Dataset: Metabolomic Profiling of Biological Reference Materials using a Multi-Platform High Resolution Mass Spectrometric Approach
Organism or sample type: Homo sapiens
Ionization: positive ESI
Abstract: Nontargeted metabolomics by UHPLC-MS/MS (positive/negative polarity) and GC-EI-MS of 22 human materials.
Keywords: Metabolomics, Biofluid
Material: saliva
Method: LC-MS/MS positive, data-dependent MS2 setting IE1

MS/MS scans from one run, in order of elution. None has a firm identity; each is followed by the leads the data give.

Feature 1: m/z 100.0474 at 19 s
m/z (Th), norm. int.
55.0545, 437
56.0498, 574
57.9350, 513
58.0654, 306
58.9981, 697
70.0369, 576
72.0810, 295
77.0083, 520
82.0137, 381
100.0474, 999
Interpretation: The ion is C5H7O2+. What was isolated is the M+1 isotope of that ion.

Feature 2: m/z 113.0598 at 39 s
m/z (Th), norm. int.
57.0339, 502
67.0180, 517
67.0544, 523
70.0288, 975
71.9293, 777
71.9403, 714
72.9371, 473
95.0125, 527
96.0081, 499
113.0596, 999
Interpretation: Tentative composition C6H9O2+.

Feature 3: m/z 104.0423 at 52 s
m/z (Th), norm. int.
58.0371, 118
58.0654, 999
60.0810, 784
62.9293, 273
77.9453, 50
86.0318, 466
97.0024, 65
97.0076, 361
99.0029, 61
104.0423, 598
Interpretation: Tentative composition C4H7O3+. What was isolated is the M+1 isotope of that ion.

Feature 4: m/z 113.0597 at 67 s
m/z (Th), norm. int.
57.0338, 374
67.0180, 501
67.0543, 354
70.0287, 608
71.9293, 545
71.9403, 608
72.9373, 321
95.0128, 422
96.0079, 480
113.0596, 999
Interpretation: Tentative composition C6H9O2+.

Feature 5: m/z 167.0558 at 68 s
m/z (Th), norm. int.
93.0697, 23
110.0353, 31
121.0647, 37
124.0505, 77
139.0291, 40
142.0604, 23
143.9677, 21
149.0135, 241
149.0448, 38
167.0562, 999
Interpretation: Tentative composition C6H7N4O2+. This scan alone may not settle the call.

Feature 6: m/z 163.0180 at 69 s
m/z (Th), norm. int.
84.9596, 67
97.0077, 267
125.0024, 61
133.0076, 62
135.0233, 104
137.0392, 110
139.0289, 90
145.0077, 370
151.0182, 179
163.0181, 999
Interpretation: Losses from the precursor: H2O to 145.0077, CO to 135.0233, CH2O to 133.0076.

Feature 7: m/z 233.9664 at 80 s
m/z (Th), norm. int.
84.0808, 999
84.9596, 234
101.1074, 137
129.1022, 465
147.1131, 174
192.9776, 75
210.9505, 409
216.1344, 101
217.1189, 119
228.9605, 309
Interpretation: No annotation.

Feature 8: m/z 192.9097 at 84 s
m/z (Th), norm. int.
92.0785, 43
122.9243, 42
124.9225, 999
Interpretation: Likely inorganic or metal-containing ion. Confidence 0.65.

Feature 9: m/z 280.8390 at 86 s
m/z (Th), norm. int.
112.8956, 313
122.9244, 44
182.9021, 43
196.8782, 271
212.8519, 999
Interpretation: Likely inorganic or metal-containing ion. Confidence 0.65.

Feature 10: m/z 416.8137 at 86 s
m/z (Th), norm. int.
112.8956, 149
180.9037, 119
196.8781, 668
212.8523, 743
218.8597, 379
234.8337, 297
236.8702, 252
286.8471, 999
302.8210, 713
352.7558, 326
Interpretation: Likely inorganic or metal-containing ion. Confidence 0.65.

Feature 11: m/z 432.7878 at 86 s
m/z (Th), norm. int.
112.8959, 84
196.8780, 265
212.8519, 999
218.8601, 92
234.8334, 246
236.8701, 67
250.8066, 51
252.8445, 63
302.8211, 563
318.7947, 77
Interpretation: Likely inorganic or metal-containing ion. Confidence 0.80.

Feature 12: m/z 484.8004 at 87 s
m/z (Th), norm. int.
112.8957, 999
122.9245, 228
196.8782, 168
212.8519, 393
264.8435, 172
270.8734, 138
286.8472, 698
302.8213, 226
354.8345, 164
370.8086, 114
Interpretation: Likely inorganic or metal-containing ion. Confidence 0.65.

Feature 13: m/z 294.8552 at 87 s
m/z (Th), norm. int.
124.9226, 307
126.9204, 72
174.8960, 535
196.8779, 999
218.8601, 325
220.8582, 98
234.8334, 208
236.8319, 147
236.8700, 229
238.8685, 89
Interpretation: Likely inorganic or metal-containing ion. Confidence 0.65.

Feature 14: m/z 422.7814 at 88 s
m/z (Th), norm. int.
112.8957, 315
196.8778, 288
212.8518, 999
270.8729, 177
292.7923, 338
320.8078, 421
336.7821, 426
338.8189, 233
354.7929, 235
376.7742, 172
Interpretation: Likely inorganic or metal-containing ion. Confidence 0.65.

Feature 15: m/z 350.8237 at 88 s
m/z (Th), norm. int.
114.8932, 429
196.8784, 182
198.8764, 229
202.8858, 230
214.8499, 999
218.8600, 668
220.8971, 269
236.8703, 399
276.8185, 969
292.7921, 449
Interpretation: Likely inorganic or metal-containing ion. Confidence 0.65.

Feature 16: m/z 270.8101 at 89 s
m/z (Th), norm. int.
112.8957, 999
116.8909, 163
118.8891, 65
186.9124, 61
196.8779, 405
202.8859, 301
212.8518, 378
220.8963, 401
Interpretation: Likely inorganic or metal-containing ion. Confidence 0.65.

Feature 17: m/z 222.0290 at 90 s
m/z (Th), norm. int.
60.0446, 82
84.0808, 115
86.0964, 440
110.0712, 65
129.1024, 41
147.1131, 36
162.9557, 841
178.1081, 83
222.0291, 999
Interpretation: [M+K]+ of C5H14NO4P, probably Phosphocholine, C[N+](C)(C)CCOP(=O)([O-])O. This scan alone may not settle the call. Confidence 0.86.
Peaks: m/z 222.0291 C5H14KNO4P+ precursor; m/z 162.9557 C2H5KO4P+ loss of C3H9N; m/z 86.0964 C5H12N+ loss of H2KO4P; m/z 84.0808 C5H10N+ loss of H4KO4P; m/z 60.0446 C2H6NO+ loss of C3H8KO3P
Structure candidates for C5H14NO4P [M+K]+, most likely first: Phosphocholine, C[N+](C)(C)CCOP(=O)([O-])O 0.86; none of these 0.14

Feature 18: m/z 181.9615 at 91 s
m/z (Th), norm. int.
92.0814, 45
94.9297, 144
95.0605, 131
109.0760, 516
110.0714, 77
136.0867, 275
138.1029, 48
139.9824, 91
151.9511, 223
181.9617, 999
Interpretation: Losses from the precursor: CH2O to 151.9511.

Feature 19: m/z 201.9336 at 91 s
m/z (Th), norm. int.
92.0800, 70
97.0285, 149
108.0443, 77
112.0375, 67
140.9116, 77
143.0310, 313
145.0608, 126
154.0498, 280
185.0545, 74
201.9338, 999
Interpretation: Unknown.

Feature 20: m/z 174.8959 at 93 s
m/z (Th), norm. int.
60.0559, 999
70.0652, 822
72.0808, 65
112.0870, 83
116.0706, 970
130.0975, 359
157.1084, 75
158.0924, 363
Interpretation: No annotation.

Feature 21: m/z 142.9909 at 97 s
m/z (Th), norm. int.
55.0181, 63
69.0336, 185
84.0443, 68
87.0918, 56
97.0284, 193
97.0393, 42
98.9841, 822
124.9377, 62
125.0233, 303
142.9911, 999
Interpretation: Low-mass fragments fit 55.0181 C3H3O+.

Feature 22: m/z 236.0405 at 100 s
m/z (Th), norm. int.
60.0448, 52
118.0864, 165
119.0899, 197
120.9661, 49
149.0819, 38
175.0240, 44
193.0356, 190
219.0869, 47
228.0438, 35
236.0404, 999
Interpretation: The ion is C6H12KN3NaO3+. This ion alone may not settle the call. Confidence 0.91.
Peaks: m/z 236.0404 C6H12KN3NaO3+ precursor; m/z 193.0356 C5H11KN2NaO2+ loss of HNCO; m/z 175.0240 C5H9KN2NaO+ loss of CH3NO2; m/z 118.0864 C5H12NO2+ loss of CKN2NaO; m/z 60.0448 C2H6NO+ loss of C4H6KN2NaO2

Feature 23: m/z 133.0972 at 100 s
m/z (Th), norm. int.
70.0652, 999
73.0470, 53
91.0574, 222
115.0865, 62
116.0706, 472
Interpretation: [M+H]+ of C5H12N2O2, probably Ornithine, NCCCC(N)C(=O)O. Likely class: Carboxylic acids and derivatives. Confidence 0.81.
Peaks: m/z 116.0706 C5H10NO2+ loss of NH3; m/z 115.0865 C5H11N2O+ loss of H2O; m/z 70.0652 C4H8N+ loss of CH5NO2
Structure candidates for C5H12N2O2 [M+H]+, most likely first: Ornithine, NCCCC(N)C(=O)O 0.81; none of these 0.19

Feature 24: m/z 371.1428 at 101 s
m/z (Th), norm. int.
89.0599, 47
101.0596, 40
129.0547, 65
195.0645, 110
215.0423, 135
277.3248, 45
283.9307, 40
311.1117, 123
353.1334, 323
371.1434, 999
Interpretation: Losses from the precursor: H2O to 353.1334. Low-mass fragments fit 129.0547 C6H9O3+, 101.0596 C5H9O2+, 89.0599 C4H9O2+.

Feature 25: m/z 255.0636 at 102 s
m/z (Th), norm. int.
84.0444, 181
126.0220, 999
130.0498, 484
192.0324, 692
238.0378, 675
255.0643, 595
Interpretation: [M+H]+ of C7H14N2O6S, probably Glutaurine, NC(CCC(=O)NCCS(=O)(=O)O)C(=O)O. Likely class: Carboxylic acids and derivatives. Confidence 0.81.
Peaks: m/z 255.0643 C7H15N2O6S+ precursor; m/z 238.0378 C7H12NO6S+ loss of NH3; m/z 192.0324 C6H10NO4S+ loss of CH5NO2; m/z 130.0498 C5H8NO3+ (piece *C(=O)CCC(N)C(=O)O); m/z 126.0220 C2H8NO3S+ loss of C5H7NO3; m/z 84.0444 C4H6NO+ loss of C3H9NO5S
Structure candidates for C7H14N2O6S [M+H]+, most likely first: Glutaurine, NC(CCC(=O)NCCS(=O)(=O)O)C(=O)O 0.81; none of these 0.19

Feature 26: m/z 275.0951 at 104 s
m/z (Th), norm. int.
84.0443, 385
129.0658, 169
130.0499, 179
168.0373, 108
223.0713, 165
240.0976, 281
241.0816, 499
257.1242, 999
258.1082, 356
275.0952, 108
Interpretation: Tentative composition C11H16NO7+. What was isolated is the M+1 isotope of that ion.

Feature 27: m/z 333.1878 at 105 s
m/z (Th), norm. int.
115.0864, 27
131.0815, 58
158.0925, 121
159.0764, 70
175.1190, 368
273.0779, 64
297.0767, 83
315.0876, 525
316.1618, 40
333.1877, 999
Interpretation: Tentative composition C12H25N6O5+.

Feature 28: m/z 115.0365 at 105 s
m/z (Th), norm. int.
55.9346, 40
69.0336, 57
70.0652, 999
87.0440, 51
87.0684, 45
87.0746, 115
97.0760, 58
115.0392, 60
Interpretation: Unknown.

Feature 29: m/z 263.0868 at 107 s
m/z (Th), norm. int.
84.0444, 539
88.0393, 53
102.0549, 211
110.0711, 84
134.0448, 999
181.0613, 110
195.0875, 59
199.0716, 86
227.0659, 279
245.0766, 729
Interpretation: [M+H]+ of C9H14N2O7; a weak lead is NC(CCC(=O)O)C(=O)NC(CC(=O)O)C(=O)O or something close to it. Likely class: Carboxylic acids and derivatives. Confidence 0.68.
Peaks: m/z 245.0766 C9H13N2O6+ loss of H2O; m/z 227.0659 C9H11N2O5+ loss of 2 H2O; m/z 199.0716 C8H11N2O4+ loss of CH2O2 + H2O; m/z 181.0613 C8H9N2O3+ loss of CH6O4; m/z 134.0448 C4H8NO4+ loss of C5H7NO3; m/z 102.0549 C4H8NO2+ loss of C5H7NO5; m/z 88.0393 C3H6NO2+ loss of C6H9NO5; m/z 84.0444 C4H6NO+ loss of C5H9NO6
Structure candidates for C9H14N2O7 [M+H]+, most likely first: NC(CCC(=O)O)C(=O)NC(CC(=O)O)C(=O)O 0.68; Glutamylaspartate, NC(CCC(=O)NC(CC(=O)O)C(=O)O)C(=O)O 0.07; none of these 0.25

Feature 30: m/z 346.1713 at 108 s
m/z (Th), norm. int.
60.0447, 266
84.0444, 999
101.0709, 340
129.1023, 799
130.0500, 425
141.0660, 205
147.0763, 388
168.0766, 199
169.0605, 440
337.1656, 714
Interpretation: Low-mass fragments fit 169.0605 C7H9N2O3+, 168.0766 C7H10N3O2+, 147.0763 C5H11N2O3+, 141.0660 C6H9N2O2+, 130.0500 C5H8NO3+, 129.1023 C6H13N2O+, 101.0709 C4H9N2O+, 84.0444 C4H6NO+, 60.0447 C2H6NO+. Often a marker: 84.0444 (glutamate or glutamine fragment); isomers are possible.
